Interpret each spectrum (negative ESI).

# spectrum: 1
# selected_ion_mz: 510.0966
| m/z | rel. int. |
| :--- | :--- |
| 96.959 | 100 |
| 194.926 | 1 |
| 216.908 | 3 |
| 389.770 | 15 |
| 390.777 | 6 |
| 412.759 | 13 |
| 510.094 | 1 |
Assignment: Reads as inorganic or metal-containing ion. Estimated probability 0.80. CE 20.

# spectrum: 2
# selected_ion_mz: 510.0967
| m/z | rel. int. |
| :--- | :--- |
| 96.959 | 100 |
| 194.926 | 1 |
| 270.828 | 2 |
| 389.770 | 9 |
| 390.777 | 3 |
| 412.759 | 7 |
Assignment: Reads as inorganic or metal-containing ion. Estimated probability 0.80. CE 25.

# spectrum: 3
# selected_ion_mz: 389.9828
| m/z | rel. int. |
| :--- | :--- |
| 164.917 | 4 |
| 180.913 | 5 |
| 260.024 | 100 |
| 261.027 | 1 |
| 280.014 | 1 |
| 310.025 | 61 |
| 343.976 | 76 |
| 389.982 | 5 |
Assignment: Losses from the precursor: CH2O2 to 343.976, SO3 to 310.025. CE 15.

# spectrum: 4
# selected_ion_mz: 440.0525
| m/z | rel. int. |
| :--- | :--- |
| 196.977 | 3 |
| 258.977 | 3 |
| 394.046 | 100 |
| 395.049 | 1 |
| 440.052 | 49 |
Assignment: Reads as inorganic or metal-containing ion. A better scan would help confirm this. Estimated probability 0.77. CE 15.

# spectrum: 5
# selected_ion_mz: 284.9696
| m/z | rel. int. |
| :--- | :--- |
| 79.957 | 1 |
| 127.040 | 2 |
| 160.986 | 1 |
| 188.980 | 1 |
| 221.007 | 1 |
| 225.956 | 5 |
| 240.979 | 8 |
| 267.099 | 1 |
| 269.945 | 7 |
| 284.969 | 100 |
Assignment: Reads as inorganic or metal-containing ion. A better scan would help confirm this. Estimated probability 0.78. CE 15.

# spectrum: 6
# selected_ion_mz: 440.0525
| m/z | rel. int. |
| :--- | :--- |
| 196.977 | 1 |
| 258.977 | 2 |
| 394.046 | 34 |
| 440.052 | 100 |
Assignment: Reads as inorganic or metal-containing ion. A better scan would help confirm this. Estimated probability 0.77. CE 10.

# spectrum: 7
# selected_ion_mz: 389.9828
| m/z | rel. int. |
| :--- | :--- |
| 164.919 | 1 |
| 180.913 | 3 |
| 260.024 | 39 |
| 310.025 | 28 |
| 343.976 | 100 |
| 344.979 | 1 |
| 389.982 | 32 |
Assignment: Losses from the precursor: CH2O2 to 343.976, SO3 to 310.025. CE 10.

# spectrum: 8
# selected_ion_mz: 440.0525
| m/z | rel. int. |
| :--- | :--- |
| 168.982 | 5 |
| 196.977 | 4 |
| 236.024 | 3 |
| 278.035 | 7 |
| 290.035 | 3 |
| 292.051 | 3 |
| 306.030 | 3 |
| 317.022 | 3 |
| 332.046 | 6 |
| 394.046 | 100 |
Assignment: Reads as inorganic or metal-containing ion. A better scan would help confirm this. Estimated probability 0.77. CE 25.

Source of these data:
Study organism: Homo sapiens
Project: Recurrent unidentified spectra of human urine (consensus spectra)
